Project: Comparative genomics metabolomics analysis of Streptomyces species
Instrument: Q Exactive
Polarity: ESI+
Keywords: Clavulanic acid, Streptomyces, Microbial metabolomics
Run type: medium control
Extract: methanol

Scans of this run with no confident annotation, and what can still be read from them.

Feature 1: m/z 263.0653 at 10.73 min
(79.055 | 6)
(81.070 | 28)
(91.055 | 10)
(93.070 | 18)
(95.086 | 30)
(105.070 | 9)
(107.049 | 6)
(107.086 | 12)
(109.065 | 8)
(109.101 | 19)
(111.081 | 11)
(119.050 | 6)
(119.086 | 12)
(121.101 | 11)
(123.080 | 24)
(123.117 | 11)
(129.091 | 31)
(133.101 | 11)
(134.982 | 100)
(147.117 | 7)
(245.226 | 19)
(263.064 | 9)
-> Small ions: 111.081 C7H11O+, 109.065 C7H9O+, 107.049 C7H7O+, 105.070 C8H9+, 93.070 C7H9+, 91.055 C7H7+, 81.070 C6H9+, 79.055 C6H7+. Tentative formulas, best first: C8H17NaO6P+ (75% of fragment height).

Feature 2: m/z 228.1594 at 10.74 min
(81.071 | 20) = C6H9+
(83.086 | 78) = C6H11+
(90.019 | 18) = C2H4NO3+
(93.070 | 6) = C7H9+
(95.086 | 43) = C7H11+
(97.102 | 36) = C7H13+
(98.060 | 4) = C5H8NO+
(102.019 | 8) = C3H4NO3+
(109.102 | 22) = C8H13+
(112.076 | 6) = C6H10NO+
(119.086 | 5) = C9H11+
(126.092 | 10) = C7H12NO+
(133.101 | 5) = C10H13+ (loss of C2H9NO3)
(140.107 | 5) = C8H14NO+ (loss of C4H8O2)
(147.117 | 6) = C11H15+ (loss of CH7NO3)
(151.148 | 9) = C11H19+ (loss of CH3NO3)
(165.128 | 5) = C11H17O+ (loss of CH5NO2)
(175.148 | 14)
(182.154 | 31) = C11H20NO+ (loss of CH2O2)
(186.185 | 100)
(193.159 | 5)
(228.161 | 8) = precursor
-> The ion is C12H22NO3+. Estimated probability 0.99.
Candidates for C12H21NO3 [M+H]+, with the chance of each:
- CCCCCC=CCCCNC(=O)C(=O)O (in silico), p=0.13
- other, p=0.87

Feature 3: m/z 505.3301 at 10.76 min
(74.007 | 17) = C2H4NS+
(85.012 | 6) = C4H5S+
(87.027 | 9) = C4H7S+
(89.006 | 9) = C3H5OS+
(95.086 | 6) = C7H11+
(107.017 | 7) = C3H7O2S+
(114.038 | 5) = C5H8NS+
(115.022 | 9) = C5H7OS+
(130.033 | 6) = C5H8NOS+
(132.048 | 5) = C5H10NOS+
(133.032 | 24) = C5H9O2S+
(150.058 | 9) = C5H12NO2S+
(160.043 | 7) = C6H10NO2S+
(179.038 | 28) = C6H11O4S+
(191.049 | 5)
(256.263 | 100) = C16H34NO+
(298.276 | 5) = C18H36NO2+
(388.287 | 17)
(398.273 | 19) = C22H40NO3S+
(416.282 | 9)
-> Ion C25H49N2O6S+, likely [M+H]+ of C25H48N2O6S; structure open. Estimated probability 0.79.
Candidates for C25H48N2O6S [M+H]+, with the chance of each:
- CCCCCCCCCCCCCCCC(=O)NC(CSCC(O)CO)C(=O)NC(C)C(=O)O (in silico), p=0.15
- other, p=0.85

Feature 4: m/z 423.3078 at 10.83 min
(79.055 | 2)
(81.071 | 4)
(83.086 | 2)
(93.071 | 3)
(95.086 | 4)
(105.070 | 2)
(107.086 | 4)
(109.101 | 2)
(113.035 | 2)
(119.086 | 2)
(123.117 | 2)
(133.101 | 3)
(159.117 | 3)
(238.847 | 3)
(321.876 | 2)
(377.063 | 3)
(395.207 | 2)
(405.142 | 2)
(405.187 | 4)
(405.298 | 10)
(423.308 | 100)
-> Neutral losses: H2O to 405.298. Tentative formulas, best first: C21H39N6O3+ (48% of fragment height). The first would be C21H38N6O3 as [M+H]+. Assuming C21H39N6O3+: assigned ions: 405.298 C21H37N6O2+, 159.117 C12H15+, 133.101 C10H13+, 123.117 C9H15+, 119.086 C9H11+, 113.035 C4H5N2O2+, 109.101 C8H13+, 107.086 C8H11+, 105.070 C8H9+, 95.086 C7H11+, 93.071 C7H9+, 83.086 C6H11+, 81.071 C6H9+, 79.055 C6H7+.

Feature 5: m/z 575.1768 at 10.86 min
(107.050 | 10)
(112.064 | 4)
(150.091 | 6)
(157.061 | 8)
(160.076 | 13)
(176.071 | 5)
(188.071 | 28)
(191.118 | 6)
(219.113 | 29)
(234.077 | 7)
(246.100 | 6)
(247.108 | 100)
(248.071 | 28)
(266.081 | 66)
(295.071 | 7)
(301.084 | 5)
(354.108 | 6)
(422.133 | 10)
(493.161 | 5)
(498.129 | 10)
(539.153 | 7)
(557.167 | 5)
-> Small ions: 157.061 C6H9N2O3+, 150.091 C9H12NO+, 107.050 C7H7O+. Tentative formulas, best first: C29H27N4O9+ (93% of fragment height).

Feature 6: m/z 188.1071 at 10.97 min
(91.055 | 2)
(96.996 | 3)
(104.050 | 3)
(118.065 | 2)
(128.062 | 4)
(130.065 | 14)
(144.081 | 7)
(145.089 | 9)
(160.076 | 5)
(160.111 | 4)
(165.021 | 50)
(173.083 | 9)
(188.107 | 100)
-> The ion is C12H14NO+.

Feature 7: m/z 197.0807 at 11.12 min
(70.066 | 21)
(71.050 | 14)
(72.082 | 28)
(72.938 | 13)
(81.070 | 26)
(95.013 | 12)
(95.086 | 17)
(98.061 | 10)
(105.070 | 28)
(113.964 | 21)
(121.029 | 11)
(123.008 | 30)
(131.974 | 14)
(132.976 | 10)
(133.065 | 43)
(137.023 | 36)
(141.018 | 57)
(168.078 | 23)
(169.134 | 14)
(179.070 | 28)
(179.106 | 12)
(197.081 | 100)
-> Neutral losses: H2O to 179.070, C4H8 to 141.018, CH2O2 + H2O to 133.065. Small ions: 141.018 C6H5O4+, 105.070 C8H9+, 95.086 C7H11+, 95.013 C5H3O2+, 81.070 C6H9+.

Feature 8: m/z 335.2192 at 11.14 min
(81.034 | 9) = C5H5O+
(81.071 | 5) = C6H9+
(93.071 | 3) = C7H9+
(95.086 | 5) = C7H11+
(98.985 | 60)
(109.029 | 7) = C6H5O2+
(116.071 | 3)
(121.101 | 3) = C9H13+
(163.060 | 4)
(173.021 | 14)
(225.110 | 5) = C10H18NaO4+
(261.037 | 12)
(290.011 | 3)
(317.210 | 2) = C18H30NaO3+ (loss of H2O)
(335.219 | 100) = precursor
-> Tentative composition C18H32NaO4+. A better scan would help confirm this. Estimated probability 0.81.

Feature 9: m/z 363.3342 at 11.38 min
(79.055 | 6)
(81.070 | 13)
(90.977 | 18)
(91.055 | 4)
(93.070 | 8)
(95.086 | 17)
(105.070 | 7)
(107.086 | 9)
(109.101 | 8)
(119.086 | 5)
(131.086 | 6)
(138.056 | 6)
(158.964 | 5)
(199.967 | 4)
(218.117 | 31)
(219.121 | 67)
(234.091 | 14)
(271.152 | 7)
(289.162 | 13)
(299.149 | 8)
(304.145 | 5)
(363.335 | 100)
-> The ion is C21H44N2NaO+. Another ion of the same compound would help confirm this.

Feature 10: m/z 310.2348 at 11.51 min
(71.087 | 6) = C5H11+
(81.071 | 8) = C6H9+
(83.086 | 8) = C6H11+
(93.070 | 4) = C7H9+
(95.086 | 10) = C7H11+
(97.102 | 7) = C7H13+
(113.051 | 4)
(133.941 | 4)
(135.118 | 4) = C10H15+
(136.062 | 9)
(174.161 | 4)
(252.936 | 4)
(310.235 | 100) = precursor
-> [M+Na]+ of C16H33NO3; probably Lauryl diethanolamide, CCCCCCCCCCCC(=O)N(CCO)CCO or a near isomer. Class: Fatty Acyls. Another ion of the same compound would help confirm this. Estimated probability 0.89.

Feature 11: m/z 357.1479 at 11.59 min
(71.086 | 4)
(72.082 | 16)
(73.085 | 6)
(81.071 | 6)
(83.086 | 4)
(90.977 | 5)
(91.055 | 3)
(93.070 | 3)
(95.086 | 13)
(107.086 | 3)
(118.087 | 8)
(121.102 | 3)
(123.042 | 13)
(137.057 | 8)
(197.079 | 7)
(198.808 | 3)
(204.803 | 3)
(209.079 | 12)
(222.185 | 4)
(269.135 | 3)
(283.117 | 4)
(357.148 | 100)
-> Small ions: 121.102 C9H13+, 118.087 C5H12NO2+, 107.086 C8H11+, 95.086 C7H11+, 93.070 C7H9+, 91.055 C7H7+. Often a marker: 91.055 (benzyl or tropylium); isomers are possible.

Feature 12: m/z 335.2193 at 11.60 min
(79.055 | 3) = C6H7+
(81.034 | 9) = C5H5O+
(81.070 | 7) = C6H9+
(91.055 | 3) = C7H7+
(93.070 | 5) = C7H9+
(95.086 | 8) = C7H11+
(98.985 | 75)
(107.086 | 4) = C8H11+
(109.029 | 13) = C6H5O2+
(116.071 | 4)
(121.102 | 3) = C9H13+
(123.080 | 4) = C8H11O+
(135.116 | 4) = C10H15+
(163.060 | 4)
(173.021 | 14)
(261.037 | 16)
(317.208 | 4)
(335.219 | 100) = precursor
-> Tentative composition C18H32NaO4+. Another ion of the same compound would help confirm this. Estimated probability 0.79.

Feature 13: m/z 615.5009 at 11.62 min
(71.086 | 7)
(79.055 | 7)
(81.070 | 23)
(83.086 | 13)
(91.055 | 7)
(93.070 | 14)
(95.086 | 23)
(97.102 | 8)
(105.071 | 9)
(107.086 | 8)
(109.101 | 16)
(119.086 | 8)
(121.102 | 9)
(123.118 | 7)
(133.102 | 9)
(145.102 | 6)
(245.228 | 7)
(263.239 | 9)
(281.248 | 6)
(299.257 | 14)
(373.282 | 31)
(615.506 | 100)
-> Small ions: 145.102 C11H13+, 133.102 C10H13+, 123.118 C9H15+, 119.086 C9H11+, 109.101 C8H13+, 95.086 C7H11+, 93.070 C7H9+, 91.055 C7H7+, 83.086 C6H11+, 81.070 C6H9+. Often a marker: 91.055 (benzyl or tropylium); isomers are possible.

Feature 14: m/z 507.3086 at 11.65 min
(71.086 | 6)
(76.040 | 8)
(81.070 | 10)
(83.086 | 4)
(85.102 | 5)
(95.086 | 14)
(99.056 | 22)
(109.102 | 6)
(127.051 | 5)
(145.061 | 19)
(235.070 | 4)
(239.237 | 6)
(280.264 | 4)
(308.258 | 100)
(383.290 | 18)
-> Small ions: 145.061 C5H9N2O3+, 127.051 C5H7N2O2+, 109.102 C8H13+, 99.056 C4H7N2O+, 95.086 C7H11+, 81.070 C6H9+, 76.040 C2H6NO2+.

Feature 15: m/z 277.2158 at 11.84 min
(71.086 | 10) = C5H11+
(79.055 | 35) = C6H7+
(81.071 | 30) = C6H9+
(91.055 | 18) = C7H7+
(93.070 | 54) = C7H9+
(95.086 | 23) = C7H11+
(105.070 | 17) = C8H9+
(107.086 | 34) = C8H11+
(109.101 | 16) = C8H13+
(119.086 | 17) = C9H11+
(121.101 | 31) = C9H13+
(133.101 | 15) = C10H13+
(135.117 | 26) = C10H15+
(147.044 | 98)
(147.117 | 18) = C11H15+
(149.133 | 17) = C11H17+
(161.132 | 10) = C12H17+
(165.055 | 100)
(203.106 | 15)
(221.117 | 52)
(259.205 | 11) = C18H27O+ (loss of H2O)
(277.216 | 82) = precursor
-> The ion is C18H29O2+. Estimated probability 1.00.

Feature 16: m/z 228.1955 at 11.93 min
(81.071 | 15) = C6H9+
(83.086 | 20) = C6H11+
(95.086 | 37) = C7H11+
(97.102 | 13) = C7H13+
(109.102 | 15) = C8H13+
(123.117 | 5) = C9H15+
(151.148 | 8) = C11H19+ (loss of C2H7NO2)
(165.127 | 5) = C11H17O+ (loss of C2H9NO)
(175.148 | 8) = C13H19+ (loss of 2 H2O + NH3)
(182.154 | 9) = C11H20NO+ (loss of C2H6O)
(186.185 | 100) = C11H24NO+ (loss of C2H2O)
(193.159 | 5) = C13H21O+ (loss of H2O + NH3)
(228.196 | 35) = precursor
-> Ion C13H26NO2+, likely [M+H]+ of C13H25NO2; structure open. Estimated probability 0.83.

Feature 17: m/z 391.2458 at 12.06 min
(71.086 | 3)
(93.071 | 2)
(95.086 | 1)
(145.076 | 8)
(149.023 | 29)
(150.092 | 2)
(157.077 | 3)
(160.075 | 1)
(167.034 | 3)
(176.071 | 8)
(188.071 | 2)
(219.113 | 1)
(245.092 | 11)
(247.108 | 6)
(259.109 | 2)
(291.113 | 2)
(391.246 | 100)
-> Small ions: 157.077 C10H9N2+, 150.092 C9H12NO+, 145.076 C9H9N2+.

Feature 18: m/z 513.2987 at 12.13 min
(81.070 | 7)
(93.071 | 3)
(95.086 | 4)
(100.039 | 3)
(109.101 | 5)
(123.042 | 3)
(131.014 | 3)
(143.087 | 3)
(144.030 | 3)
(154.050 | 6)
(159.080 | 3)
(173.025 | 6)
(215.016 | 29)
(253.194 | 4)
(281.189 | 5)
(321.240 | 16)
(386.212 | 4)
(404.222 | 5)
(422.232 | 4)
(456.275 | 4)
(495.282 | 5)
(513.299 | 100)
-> Small ions: 154.050 C7H8NO3+, 144.030 C5H6NO4+, 109.101 C8H13+, 100.039 C4H6NO2+, 95.086 C7H11+, 81.070 C6H9+.

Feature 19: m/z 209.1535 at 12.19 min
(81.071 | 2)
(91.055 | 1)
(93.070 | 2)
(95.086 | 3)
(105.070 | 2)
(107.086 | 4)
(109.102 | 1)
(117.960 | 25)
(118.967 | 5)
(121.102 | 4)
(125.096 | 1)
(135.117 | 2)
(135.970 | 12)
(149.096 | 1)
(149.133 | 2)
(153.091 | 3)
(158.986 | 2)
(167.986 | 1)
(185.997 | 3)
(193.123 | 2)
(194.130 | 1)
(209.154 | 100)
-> Ion C13H21O2+, likely [M+H]+ of C13H20O2; structure open.

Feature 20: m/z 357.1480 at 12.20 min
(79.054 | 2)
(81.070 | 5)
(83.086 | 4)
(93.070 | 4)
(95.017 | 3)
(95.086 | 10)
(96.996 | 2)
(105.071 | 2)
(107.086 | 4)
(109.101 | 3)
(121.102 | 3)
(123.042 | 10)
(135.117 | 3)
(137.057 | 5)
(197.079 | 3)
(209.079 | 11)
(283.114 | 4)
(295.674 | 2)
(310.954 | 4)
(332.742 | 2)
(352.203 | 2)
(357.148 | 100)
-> Small ions: 121.102 C9H13+, 109.101 C8H13+, 107.086 C8H11+, 105.071 C8H9+, 95.086 C7H11+, 93.070 C7H9+, 83.086 C6H11+, 81.070 C6H9+, 79.054 C6H7+.

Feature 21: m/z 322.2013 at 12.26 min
(79.055 | 6) = C6H7+
(81.071 | 5) = C6H9+
(86.097 | 19) = C5H12N+
(91.055 | 17) = C7H7+
(93.070 | 10) = C7H9+
(95.086 | 5) = C7H11+
(105.070 | 7) = C8H9+
(107.086 | 5) = C8H11+
(117.070 | 16) = C9H9+
(119.086 | 51) = C9H11+
(121.065 | 5) = C8H9O+
(121.101 | 12) = C9H13+
(135.117 | 10) = C10H15+
(145.101 | 51) = C11H13+
(147.117 | 6) = C11H15+
(163.112 | 74) = C11H15O+
(191.107 | 100) = C12H15O2+
(276.196 | 6) = C17H26NO2+ (loss of CH2O2)
(322.201 | 7) = precursor
-> [M+H]+ of C18H27NO4; probably CFA-L-isoleucine, CCC1C=C(C(=O)NC(C(=O)O)C(C)CC)C2CCC(=O)C2C1 or a near isomer. Class: Carboxylic acids and derivatives. Estimated probability 0.71.
Candidates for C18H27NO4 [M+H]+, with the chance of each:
- CFA-L-isoleucine, CCC1C=C(C(=O)NC(C(=O)O)C(C)CC)C2CCC(=O)C2C1, p=0.44
- other, p=0.56

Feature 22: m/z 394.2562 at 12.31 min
(136.037 | 10) = C5H7NNaO2+
(166.048 | 100) = C6H9NNaO3+
(254.248 | 7) = C16H32NO+
(332.256 | 12) = C19H35NNaO2+ (loss of CH2O3)
(394.258 | 13) = precursor
-> Tentative composition C20H37NNaO5+. Another ion of the same compound would help confirm this. Estimated probability 0.78.
